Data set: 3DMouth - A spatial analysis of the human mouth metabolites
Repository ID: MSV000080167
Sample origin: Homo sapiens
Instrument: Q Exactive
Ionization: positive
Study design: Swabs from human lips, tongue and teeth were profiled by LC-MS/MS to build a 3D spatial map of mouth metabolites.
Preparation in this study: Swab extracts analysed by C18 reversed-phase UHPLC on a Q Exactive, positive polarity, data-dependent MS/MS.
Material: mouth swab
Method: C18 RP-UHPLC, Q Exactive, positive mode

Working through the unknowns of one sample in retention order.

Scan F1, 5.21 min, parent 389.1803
[{83.0496, 8} [C5H7O+];{83.0860, 2};{89.0238, 1};{101.0600, 3};{111.0443, 16} [C6H7O2+];{112.0475, 1};{113.0599, 3};{126.1277, 2};{127.0754, 5} [C7H11O2+];{129.0546, 6} [C6H9O3+];{137.0595, 1};{149.0232, 11} [C8H5O3+];{155.0701, 100};{156.0734, 10};{167.0335, 1};{173.0807, 33} [C8H13O4+];{174.0840, 3};{199.0965, 2};{217.1068, 18} [C10H17O5+ (C8H12O4 lost)];{218.1102, 2};{261.1330, 4} [C12H21O6+ (C6H8O3 lost)];{345.1537, 5} [C16H25O8+ (C2H4O lost)];{346.1569, 1};{389.1801, 40} [C18H29O9+ (precursor)]]
What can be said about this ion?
Best ion formula, uncertain: C18H29O9+. Possibly formed in the source. Estimated probability 0.85.

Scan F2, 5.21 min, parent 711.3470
[{83.0497, 5} [C5H7O+];{83.0868, 2};{87.0455, 2};{89.0611, 4};{101.0604, 3};{103.0758, 3};{107.0715, 2};{111.0443, 17} [C6H7O2+];{113.0611, 2};{127.0770, 3};{129.0545, 5} [C6H9O3+];{155.0702, 100};{156.0737, 10};{173.0808, 33} [C8H13O4+];{174.0841, 3};{185.0835, 2};{199.0965, 4};{217.1069, 41} [C10H17O5+];{218.1104, 5};{219.0762, 8};{261.1329, 10} [C12H21O6+];{345.1600, 2};{388.1631, 2};{389.1799, 9} [C18H29O9+];{390.1898, 2};{401.1810, 3};{433.2065, 12} [C20H33O10+];{434.2083, 3};{477.2328, 3};{605.2764, 4};{606.2911, 2};{649.3053, 13} [C30H49O15+ (C2H6O2 lost)];{650.3082, 11};{651.3162, 3};{693.3311, 6} [C32H53O16+ (H2O lost)];{694.3359, 5}]
Best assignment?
Best ion formula, uncertain: C32H55O17+. Estimated probability 0.55.

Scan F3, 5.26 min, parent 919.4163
[{91.9292, 1};{94.9321, 1};{103.0135, 1};{149.0730, 1};{155.0723, 5};{217.1091, 1} [C10H17O5+];{502.6837, 1};{919.4132, 100} [C41H68NaO21+ (precursor)]]
What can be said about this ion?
Ion C41H68NaO21+, likely [M+Na]+ of C41H68O21; structure open. Another ion of the same compound would help confirm this. Estimated probability 0.84.

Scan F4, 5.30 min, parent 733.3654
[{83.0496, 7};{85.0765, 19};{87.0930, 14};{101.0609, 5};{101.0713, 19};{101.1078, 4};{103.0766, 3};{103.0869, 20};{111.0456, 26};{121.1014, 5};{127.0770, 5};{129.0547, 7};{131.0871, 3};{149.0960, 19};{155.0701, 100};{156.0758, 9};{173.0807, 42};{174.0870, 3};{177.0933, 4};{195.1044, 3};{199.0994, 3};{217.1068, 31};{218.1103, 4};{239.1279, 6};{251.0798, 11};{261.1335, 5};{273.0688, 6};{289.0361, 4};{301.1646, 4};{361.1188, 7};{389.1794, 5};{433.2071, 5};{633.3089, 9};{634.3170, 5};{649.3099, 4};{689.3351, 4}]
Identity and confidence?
Low-mass fragments fit 111.0456 C6H7O2+, 103.0869 C4H11N2O+, 101.0713 C4H9N2O+, 87.0930 C4H11N2+, 85.0765 C4H9N2+.

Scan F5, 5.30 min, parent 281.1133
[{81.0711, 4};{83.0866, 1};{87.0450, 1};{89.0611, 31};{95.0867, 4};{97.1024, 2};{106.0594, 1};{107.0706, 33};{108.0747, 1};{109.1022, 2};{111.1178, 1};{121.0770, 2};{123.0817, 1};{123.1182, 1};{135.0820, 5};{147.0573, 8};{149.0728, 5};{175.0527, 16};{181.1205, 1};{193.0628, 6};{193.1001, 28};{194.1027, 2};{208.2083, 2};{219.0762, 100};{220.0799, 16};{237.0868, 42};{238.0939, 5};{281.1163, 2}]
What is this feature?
Low-mass fragments fit 107.0706 C4H11O3+, 89.0611 C4H9O2+. Often a marker: 89.0611 (polyethylene glycol unit); isomers are possible.

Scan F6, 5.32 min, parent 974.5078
[{83.0507, 6} [C5H7O+];{83.0865, 2};{89.0602, 10} [C4H9O2+];{99.0454, 2};{101.0611, 5} [C5H9O2+];{103.0767, 2};{111.0456, 15} [C6H7O2+];{113.0609, 2};{123.0821, 11} [C8H11O+];{127.0768, 2};{129.0561, 7} [C6H9O3+];{133.0876, 3};{137.0610, 3};{149.0620, 2};{149.0729, 8};{155.0702, 100};{156.0760, 8};{173.0833, 36};{174.0858, 3};{181.0874, 2};{199.0992, 6};{217.1070, 30} [C10H17O5+];{218.1133, 2};{219.0776, 2};{261.1371, 8};{268.2684, 2};{271.1469, 3};{327.2093, 5} [C25H27+];{336.1016, 2};{336.1389, 8} [C24H18NO+];{344.1323, 10};{389.1888, 8} [C29H25O+];{433.2148, 7} [C31H29O2+];{605.2911, 5};{649.3067, 24} [C30H49O15+];{650.3237, 6} [C26H52NO17+]]
Annotation?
Best ion formula, uncertain: C44H80NO22+. A better scan would help confirm this. Estimated probability 0.71.

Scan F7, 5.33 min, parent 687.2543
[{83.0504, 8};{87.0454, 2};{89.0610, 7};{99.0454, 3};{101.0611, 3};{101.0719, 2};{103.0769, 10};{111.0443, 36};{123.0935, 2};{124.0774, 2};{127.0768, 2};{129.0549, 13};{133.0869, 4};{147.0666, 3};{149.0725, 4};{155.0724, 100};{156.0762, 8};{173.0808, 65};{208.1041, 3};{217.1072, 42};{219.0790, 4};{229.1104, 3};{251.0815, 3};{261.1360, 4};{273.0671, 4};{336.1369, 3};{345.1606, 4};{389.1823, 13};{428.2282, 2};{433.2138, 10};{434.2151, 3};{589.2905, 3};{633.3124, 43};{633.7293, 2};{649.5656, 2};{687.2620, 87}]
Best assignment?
Low-mass fragments fit 103.0769 C5H11O2+, 89.0610 C4H9O2+.

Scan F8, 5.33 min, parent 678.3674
[{83.0498, 7} [C5H7O+];{89.0611, 3};{89.1088, 3};{101.0602, 6} [C5H9O2+];{103.0759, 4};{111.0457, 25} [C6H7O2+];{127.0756, 4};{129.0548, 13} [C6H9O3+];{147.0651, 3};{149.0733, 2};{155.0702, 100};{156.0759, 6};{173.0603, 2};{173.0809, 72} [C8H13O4+];{174.0867, 4};{183.1045, 5};{199.0966, 3};{208.1049, 2};{217.1069, 45} [C10H17O5+];{218.1104, 4};{227.1277, 8} [C12H19O4+];{245.1385, 7} [C12H21O5+];{261.1328, 4} [C12H21O6+];{345.1540, 7} [C16H25O8+];{389.1805, 15} [C18H29O9+];{417.2209, 2};{433.2069, 10};{561.2535, 6} [C33H37O8+ (C6H15NO lost)];{589.2864, 6} [C35H41O8+ (C4H11NO lost)];{590.2997, 2};{611.2808, 3};{633.2117, 3};{633.3115, 76} [C37H45O9+ (C2H7N lost)];{634.3139, 10};{635.3198, 4};{678.3683, 15} [C39H52NO9+ (precursor)]]
Annotation?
Best ion formula, uncertain: C39H52NO9+. A better scan would help confirm this. Estimated probability 0.66.
Chance of each structure for C39H48O9 [M+NH4]+: CC(C)(c1ccc(OCC(O)CO)cc1)c1ccc(OCC(O)COc2ccc(C(C)(C)c3ccc(OCC(O)CO)cc3)cc2)cc1 (0.34); COC(O)COc1ccc(C(C)(C)c2ccc(OCC(O)COc3ccc(C(C)(C)c4ccc(OCC(O)OC)cc4)cc3)cc2)cc1 (0.06); something else (0.60)
